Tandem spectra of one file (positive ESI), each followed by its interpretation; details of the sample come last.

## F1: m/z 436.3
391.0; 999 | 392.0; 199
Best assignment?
Best ion formula, uncertain: C26H46NO4+. The call may need more than this one scan. Retention 12.1 min. CE 35.

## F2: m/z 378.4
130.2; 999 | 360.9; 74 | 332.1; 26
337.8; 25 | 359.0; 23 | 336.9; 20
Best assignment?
Best ion formula, uncertain: C21H48NO4+. The call may need more than this one scan. Retention 12.6 min. CE 35.

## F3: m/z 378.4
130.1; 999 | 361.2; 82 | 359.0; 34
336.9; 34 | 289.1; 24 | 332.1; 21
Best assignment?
Best ion formula, uncertain: C21H48NO4+. The call may need more than this one scan. Confidence 0.76. Retention 13.2 min. CE 35.

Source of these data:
Instrument: LTQ-FT (Thermo Fisher Scientific)
Sample: blank injection
Project: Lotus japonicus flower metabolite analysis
